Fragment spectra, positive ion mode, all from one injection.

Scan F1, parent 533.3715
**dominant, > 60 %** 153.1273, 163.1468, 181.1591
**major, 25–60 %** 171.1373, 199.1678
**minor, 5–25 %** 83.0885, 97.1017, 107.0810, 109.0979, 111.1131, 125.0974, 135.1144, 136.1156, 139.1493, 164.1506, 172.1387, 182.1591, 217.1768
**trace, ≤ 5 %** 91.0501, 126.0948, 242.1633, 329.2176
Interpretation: [M+H]+ of C28H52O9; a weak lead is CCCCCCCCCC(CC(=O)OC(CCCCCCC)CC(=O)O)OC1OC(C)C(O)C(O)C1O or something close to it. Class: Fatty Acyls. This scan alone may not settle the call. Estimated probability 0.52. Retention time: 5.8 min.
Possible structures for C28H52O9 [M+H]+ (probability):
CCCCCCCCCC(CC(=O)OC(CCCCCCC)CC(=O)O)OC1OC(C)C(O)C(O)C1O (24%)
CCCCCCCCCC(CC(=O)O)OC(=O)CC(CCCCCCC)OC1OC(C)C(O)C(O)C1O (17%)
none of these (59%)

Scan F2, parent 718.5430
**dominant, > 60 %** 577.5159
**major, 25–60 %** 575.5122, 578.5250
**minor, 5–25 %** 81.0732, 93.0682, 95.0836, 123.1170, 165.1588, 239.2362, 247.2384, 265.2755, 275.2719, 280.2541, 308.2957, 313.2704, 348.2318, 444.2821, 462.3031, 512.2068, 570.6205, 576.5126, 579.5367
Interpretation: Probably PE 34:1, C39H76NO8P, as [M+H]+. Estimated probability 0.72. Retention time: 5.8 min.

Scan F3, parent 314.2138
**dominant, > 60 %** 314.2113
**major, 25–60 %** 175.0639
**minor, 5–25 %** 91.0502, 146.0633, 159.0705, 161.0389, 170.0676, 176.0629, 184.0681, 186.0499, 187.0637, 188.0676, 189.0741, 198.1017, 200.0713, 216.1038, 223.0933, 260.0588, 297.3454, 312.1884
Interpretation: Best ion formula, uncertain: C20H28NO2+. This scan alone may not settle the call. Retention time: 5.7 min.

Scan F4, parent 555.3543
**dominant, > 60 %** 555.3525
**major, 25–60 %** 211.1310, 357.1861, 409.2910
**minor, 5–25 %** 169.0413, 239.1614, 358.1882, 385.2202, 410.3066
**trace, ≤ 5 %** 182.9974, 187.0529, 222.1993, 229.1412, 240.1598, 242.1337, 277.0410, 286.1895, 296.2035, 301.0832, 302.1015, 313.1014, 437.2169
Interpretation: [M+Na]+ of C28H52O9; a weak lead is CCCCCCCCCC(CC(=O)O)OC(=O)CC(CCCCCCC)OC1OC(C)C(O)C(O)C1O or something close to it. Class: Fatty Acyls. Estimated probability 0.51. Retention time: 5.8 min.
Possible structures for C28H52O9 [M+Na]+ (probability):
CCCCCCCCCC(CC(=O)O)OC(=O)CC(CCCCCCC)OC1OC(C)C(O)C(O)C1O (41%)
CCCCCCCCCC(CC(=O)OC(CCCCCCC)CC(=O)O)OC1OC(C)C(O)C(O)C1O (14%)
none of these (45%)

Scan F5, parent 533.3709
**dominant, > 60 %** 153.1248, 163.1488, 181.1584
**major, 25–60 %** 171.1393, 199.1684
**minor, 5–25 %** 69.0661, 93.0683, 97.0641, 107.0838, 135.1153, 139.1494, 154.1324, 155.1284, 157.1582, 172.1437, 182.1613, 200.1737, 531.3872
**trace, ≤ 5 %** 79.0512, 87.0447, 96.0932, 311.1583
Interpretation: [M+H]+ of C28H52O9; a weak lead is CCCCCCCCCC(CC(=O)OC(CCCCCCC)CC(=O)O)OC1OC(C)C(O)C(O)C1O or something close to it. Class: Fatty Acyls. Estimated probability 0.52. Retention time: 5.7 min.
Possible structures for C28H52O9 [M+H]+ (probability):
CCCCCCCCCC(CC(=O)OC(CCCCCCC)CC(=O)O)OC1OC(C)C(O)C(O)C1O (26%)
CCCCCCCCCC(CC(=O)O)OC(=O)CC(CCCCCCC)OC1OC(C)C(O)C(O)C1O (18%)
none of these (56%)

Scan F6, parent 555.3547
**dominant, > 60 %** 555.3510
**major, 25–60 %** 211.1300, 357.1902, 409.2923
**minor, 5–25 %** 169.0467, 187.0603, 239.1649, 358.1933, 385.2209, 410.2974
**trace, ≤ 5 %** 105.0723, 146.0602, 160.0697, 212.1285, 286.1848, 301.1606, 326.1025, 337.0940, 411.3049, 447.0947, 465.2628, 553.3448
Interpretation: [M+Na]+ of C28H52O9; a weak lead is CCCCCCCCCC(CC(=O)O)OC(=O)CC(CCCCCCC)OC1OC(C)C(O)C(O)C1O or something close to it. Class: Fatty Acyls. Estimated probability 0.52. Retention time: 5.7 min.
Possible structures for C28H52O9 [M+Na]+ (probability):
CCCCCCCCCC(CC(=O)O)OC(=O)CC(CCCCCCC)OC1OC(C)C(O)C(O)C1O (40%)
CCCCCCCCCC(CC(=O)OC(CCCCCCC)CC(=O)O)OC1OC(C)C(O)C(O)C1O (15%)
none of these (45%)

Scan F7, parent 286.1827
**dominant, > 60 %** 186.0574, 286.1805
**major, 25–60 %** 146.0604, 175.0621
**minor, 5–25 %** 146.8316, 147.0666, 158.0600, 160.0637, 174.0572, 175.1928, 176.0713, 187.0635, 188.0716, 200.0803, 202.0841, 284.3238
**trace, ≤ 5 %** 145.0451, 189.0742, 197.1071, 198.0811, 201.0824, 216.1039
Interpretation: C18H24NO2+; most likely C18H23NO2 as [M+H]+. No structure assigned. Class: Quinolines and derivatives. Estimated probability 0.93. Retention time: 5.8 min.
Possible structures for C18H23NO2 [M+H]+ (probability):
1-hydroxy-2-(non-1-en-1-yl)quinolin-4-one, CCCCCCCC=Cc1cc(=O)c2ccccc2n1O (30%)
CCCCCCCC=Cc1[nH]c2ccccc2c(=O)c1O (in silico) (12%)
none of these (58%)

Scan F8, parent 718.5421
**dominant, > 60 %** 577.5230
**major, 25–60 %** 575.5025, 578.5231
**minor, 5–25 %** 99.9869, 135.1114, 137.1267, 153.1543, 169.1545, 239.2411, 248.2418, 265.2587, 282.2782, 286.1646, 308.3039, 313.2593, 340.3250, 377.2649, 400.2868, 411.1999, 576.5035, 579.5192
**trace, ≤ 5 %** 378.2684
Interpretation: Probably PE 34:1, C39H76NO8P, as [M+H]+. Estimated probability 0.72. Retention time: 5.7 min.

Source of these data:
Species: Pseudomonas aeruginosa
MS platform: microTOF LC
Preparation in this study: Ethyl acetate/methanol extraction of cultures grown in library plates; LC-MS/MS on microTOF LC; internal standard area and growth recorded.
Extract: ethyl acetate/methanol
Strain: PA14
Genotype: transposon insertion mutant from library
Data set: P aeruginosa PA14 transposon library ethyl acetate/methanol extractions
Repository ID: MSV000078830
